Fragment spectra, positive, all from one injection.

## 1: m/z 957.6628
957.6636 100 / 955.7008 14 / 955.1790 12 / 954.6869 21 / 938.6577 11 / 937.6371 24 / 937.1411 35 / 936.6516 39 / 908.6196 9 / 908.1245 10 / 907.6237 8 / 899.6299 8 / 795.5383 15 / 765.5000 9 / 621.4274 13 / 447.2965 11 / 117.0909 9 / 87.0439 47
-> Low-mass fragments fit 87.0439 C4H7O2+. RT 9.8 min.

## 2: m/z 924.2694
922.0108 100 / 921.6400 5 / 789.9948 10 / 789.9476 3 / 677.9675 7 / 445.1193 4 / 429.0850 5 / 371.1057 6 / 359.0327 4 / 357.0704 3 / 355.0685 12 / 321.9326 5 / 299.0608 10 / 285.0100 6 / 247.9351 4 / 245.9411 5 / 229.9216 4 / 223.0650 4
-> Reads as siloxane background ion. A better scan would help confirm this. Estimated probability 0.93. RT 9.9 min.

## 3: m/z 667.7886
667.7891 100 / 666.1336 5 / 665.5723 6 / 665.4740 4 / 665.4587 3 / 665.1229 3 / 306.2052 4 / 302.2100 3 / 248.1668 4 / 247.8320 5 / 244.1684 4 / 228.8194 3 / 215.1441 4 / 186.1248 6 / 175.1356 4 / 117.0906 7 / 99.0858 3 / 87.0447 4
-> Reads as inorganic or metal-containing ion. A better scan would help confirm this. Estimated probability 0.78. RT 9.9 min.

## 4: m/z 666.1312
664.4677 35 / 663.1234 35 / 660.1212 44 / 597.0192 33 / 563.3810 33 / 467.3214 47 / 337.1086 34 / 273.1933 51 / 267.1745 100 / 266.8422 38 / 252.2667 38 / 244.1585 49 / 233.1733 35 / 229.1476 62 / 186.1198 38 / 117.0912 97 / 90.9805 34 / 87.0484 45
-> Tentative composition C21H30N7O14P2+. A better scan would help confirm this. RT 9.9 min.

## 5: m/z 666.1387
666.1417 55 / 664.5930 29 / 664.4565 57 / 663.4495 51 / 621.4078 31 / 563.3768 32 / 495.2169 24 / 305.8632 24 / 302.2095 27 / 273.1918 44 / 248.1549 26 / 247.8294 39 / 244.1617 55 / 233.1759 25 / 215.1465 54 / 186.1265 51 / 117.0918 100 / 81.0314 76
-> Reads as inorganic or metal-containing ion. A better scan would help confirm this. Estimated probability 0.78. RT 9.9 min.

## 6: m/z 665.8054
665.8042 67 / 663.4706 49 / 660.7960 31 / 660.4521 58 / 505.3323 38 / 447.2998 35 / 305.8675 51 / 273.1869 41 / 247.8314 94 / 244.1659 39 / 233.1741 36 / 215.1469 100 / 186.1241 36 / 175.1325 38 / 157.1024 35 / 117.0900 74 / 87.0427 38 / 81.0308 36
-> Reads as inorganic or metal-containing ion. A better scan would help confirm this. Estimated probability 0.65. RT 9.9 min.

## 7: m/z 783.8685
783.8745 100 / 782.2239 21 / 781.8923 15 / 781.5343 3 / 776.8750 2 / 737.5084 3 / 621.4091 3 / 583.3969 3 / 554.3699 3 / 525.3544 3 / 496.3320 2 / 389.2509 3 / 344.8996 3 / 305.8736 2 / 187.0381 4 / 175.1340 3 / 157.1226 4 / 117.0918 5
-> Low-mass fragments fit 157.1226 C9H17O2+, 117.0918 C6H13O2+. RT 10.0 min.

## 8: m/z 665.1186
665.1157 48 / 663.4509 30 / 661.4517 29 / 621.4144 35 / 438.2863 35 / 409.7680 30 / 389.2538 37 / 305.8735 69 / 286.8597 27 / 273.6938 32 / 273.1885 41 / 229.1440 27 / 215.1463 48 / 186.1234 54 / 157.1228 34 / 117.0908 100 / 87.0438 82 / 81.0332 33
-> Low-mass fragments fit 157.1228 C9H17O2+, 87.0438 C4H7O2+. RT 10.0 min.

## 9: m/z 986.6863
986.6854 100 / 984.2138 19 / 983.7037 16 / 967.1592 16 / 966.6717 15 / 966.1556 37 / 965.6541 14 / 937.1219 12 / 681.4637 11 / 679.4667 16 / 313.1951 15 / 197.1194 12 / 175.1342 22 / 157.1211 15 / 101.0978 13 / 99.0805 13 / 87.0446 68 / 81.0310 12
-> Low-mass fragments fit 99.0805 C6H11O+, 87.0446 C4H7O2+. RT 10.0 min.

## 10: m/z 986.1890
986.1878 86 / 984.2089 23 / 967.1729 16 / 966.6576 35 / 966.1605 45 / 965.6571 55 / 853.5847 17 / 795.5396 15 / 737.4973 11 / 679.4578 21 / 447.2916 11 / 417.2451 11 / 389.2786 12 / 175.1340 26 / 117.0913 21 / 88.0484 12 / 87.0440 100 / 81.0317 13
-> Low-mass fragments fit 117.0913 C6H13O2+, 87.0440 C4H7O2+. RT 10.0 min.

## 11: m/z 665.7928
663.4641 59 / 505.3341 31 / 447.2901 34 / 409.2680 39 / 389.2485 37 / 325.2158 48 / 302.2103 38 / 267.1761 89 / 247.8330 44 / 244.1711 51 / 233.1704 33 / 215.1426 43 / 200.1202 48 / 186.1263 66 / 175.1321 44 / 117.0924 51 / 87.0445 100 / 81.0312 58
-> Reads as inorganic or metal-containing ion. A better scan would help confirm this. Estimated probability 0.64. RT 10.1 min.

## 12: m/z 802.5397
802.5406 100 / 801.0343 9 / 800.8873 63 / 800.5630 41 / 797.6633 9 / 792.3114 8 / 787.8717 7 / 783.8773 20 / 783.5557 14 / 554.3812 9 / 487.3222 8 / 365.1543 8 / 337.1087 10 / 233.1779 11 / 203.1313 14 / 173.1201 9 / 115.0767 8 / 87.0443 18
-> Low-mass fragments fit 87.0443 C4H7O2+. RT 10.1 min.

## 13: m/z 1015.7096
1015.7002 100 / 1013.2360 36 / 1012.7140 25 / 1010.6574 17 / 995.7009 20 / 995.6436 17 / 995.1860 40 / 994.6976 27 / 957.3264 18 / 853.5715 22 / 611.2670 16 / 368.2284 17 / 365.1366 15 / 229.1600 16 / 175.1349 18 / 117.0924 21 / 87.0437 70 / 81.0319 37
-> Mass differences fit HF to 995.7009. Low-mass fragments fit 87.0437 C4H7O2+. RT 10.2 min.

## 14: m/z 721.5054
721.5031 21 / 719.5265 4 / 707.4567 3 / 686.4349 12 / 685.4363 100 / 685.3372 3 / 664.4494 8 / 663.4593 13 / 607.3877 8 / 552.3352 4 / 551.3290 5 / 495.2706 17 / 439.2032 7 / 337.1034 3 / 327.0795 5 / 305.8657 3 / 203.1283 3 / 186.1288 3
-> Tentative composition C44H70N2O4P+. Another ion of the same compound would help confirm this. Much of the strong signal is not assigned to this ion. RT 10.2 min.

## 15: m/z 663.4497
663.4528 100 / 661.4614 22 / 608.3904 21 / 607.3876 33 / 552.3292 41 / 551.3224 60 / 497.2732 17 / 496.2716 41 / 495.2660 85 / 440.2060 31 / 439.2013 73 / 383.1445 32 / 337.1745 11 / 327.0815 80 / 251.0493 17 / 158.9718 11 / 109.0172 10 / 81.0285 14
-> The ion is C42H64O4P+. A better scan would help confirm this. RT 10.2 min.

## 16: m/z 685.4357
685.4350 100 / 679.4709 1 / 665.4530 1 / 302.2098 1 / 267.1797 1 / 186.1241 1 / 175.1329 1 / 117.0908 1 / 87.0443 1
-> Tentative composition C42H63NaO4P+. Another ion of the same compound would help confirm this. RT 10.3 min.

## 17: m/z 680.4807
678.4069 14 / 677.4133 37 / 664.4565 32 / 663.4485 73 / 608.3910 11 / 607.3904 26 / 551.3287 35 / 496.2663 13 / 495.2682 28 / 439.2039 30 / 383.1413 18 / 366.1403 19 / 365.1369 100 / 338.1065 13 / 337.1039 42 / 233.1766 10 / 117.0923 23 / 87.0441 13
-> Tentative composition C42H67NO4P+. A better scan would help confirm this. RT 10.3 min.

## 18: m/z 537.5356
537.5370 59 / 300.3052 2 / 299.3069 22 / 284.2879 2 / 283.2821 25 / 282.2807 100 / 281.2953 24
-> The ion is C34H69N2O2+. A better scan would help confirm this. RT 10.4 min.

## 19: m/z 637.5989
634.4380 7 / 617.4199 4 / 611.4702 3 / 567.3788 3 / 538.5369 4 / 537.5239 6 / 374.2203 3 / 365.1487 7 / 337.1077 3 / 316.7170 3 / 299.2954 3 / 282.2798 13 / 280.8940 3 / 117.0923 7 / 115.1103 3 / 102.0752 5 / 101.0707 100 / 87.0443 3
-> Reads as inorganic or metal-containing ion. A better scan would help confirm this. Estimated probability 0.78. RT 10.5 min.

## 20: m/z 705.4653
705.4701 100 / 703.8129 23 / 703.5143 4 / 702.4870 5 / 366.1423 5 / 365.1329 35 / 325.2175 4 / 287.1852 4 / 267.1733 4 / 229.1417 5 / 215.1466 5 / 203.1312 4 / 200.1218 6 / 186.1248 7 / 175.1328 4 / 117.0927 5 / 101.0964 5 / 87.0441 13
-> Low-mass fragments fit 101.0964 C6H13O+, 87.0441 C4H7O2+. RT 10.5 min.

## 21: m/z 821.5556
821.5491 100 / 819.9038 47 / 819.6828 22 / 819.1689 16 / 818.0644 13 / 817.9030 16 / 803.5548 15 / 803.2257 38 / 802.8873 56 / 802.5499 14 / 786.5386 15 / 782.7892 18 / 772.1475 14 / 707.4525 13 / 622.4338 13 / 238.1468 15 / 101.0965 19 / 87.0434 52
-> Low-mass fragments fit 101.0965 C6H13O+, 87.0434 C4H7O2+. RT 10.5 min.

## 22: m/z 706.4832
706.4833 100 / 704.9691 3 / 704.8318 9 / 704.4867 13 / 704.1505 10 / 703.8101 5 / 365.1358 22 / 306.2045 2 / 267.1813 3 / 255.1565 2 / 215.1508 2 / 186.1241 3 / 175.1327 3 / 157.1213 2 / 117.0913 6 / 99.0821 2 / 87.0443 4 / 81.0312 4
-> Low-mass fragments fit 117.0913 C6H13O2+, 87.0443 C4H7O2+. RT 10.5 min.

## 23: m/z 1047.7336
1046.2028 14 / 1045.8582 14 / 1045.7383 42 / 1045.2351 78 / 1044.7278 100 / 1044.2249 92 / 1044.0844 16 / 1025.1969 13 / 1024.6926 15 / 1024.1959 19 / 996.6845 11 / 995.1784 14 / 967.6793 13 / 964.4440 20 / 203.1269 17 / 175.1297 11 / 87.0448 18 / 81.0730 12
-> Low-mass fragments fit 87.0448 C4H7O2+. RT 10.5 min.

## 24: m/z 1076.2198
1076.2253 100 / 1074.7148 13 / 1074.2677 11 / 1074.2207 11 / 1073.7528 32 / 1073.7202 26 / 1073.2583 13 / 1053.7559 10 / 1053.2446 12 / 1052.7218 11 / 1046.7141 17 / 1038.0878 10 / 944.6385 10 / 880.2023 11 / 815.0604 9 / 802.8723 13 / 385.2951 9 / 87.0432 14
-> Low-mass fragments fit 87.0432 C4H7O2+. RT 10.6 min.

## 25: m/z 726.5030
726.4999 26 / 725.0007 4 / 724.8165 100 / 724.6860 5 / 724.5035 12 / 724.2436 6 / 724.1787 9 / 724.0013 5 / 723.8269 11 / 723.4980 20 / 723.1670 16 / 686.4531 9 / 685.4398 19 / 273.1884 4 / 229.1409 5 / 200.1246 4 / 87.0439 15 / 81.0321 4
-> Tentative composition C38H74NNaO8P+. Another ion of the same compound would help confirm this. RT 10.7 min.

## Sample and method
Organism or sample type: Homo sapiens
Instrument: maXis
Study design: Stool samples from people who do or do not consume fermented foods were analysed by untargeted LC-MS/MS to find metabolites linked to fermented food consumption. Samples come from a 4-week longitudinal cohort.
Material: feces
Data set: Danone fermentation study
Repository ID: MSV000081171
